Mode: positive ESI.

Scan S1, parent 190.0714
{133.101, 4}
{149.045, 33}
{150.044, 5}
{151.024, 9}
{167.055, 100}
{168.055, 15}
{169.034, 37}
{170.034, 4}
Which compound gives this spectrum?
Reads as siloxane background ion. Confidence 0.95. Elutes at 150 s.

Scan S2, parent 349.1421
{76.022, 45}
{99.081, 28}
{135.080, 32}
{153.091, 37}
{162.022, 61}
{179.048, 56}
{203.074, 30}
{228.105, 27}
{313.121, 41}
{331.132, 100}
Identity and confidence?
Ion C14H25N2O6S+, likely [M+H]+ of C14H24N2O6S; structure open. Class: Carboxylic acids and derivatives. Confidence 0.89. Elutes at 154 s.
Possible structures for C14H24N2O6S [M+H]+ (probability): 0.10 CCCCCC(=O)C(CC(=O)O)SCC(N)C(=O)NCC(=O)O (in silico); 0.90 none of these
Annotated peaks: 331.132 = C14H23N2O5S+; 313.121 = C14H21N2O4S+; 228.105 = C11H18NO2S+; 203.074 = C9H15O3S+; 162.022 = C5H8NO3S+; 153.091 = C9H13O2+; 99.081 = C6H11O+; 76.022 = C2H6NS+

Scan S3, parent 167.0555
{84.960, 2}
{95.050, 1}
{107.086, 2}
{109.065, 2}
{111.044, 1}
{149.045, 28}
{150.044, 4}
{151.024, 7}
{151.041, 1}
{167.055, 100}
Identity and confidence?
Neutral losses: H2O to 149.045. Ranked ion formulas (unconfirmed): C6H15OS2+ 0.58. Top candidate: [M+H]+ of C6H14OS2. Under C6H15OS2+: assigned ions: 151.024 C5H11OS2+, 149.045 C6H13S2+. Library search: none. Elutes at 150 s.

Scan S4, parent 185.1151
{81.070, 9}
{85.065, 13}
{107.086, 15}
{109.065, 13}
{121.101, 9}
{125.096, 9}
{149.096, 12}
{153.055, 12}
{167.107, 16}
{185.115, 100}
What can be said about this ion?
Low-mass fragments fit 109.065 C7H9O+. No confident formula. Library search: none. Elutes at 153 s.

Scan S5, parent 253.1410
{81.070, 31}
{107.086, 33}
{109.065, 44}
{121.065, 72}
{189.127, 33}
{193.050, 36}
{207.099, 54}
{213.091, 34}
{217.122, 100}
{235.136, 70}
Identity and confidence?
Neutral losses: C2H6O to 207.099. Low-mass fragments fit 81.070 C6H9+. No confident formula. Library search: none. Elutes at 153 s.

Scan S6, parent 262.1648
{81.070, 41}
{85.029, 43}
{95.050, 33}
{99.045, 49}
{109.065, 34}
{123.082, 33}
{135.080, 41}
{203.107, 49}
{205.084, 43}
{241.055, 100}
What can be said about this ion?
Tentative composition C12H24NO5+. Much of the strong signal is not assigned to this ion. Elutes at 144 s.

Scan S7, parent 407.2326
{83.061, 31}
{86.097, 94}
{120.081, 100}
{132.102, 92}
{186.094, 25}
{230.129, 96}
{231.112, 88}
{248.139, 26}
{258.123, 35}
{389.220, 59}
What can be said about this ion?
Low-mass fragments fit 132.102 C6H14NO2+, 120.081 C8H10N+, 86.097 C5H12N+, 83.061 C4H7N2+. Possible markers: 120.081 (phenylalanine immonium), 86.097 (leucine or isoleucine immonium). No confident formula. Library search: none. Elutes at 149 s.

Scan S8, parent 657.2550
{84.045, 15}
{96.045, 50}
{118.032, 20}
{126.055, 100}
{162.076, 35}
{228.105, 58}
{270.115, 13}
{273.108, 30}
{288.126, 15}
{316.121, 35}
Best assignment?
Low-mass fragments fit 126.055 C6H8NO2+, 96.045 C5H6NO+, 84.045 C4H6NO+. Possible markers: 84.045 (glutamate or glutamine fragment). No confident formula. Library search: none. Elutes at 159 s.

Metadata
Source: Homo sapiens
Acquired on: Q Exactive
Sample: material: skin swab
Title: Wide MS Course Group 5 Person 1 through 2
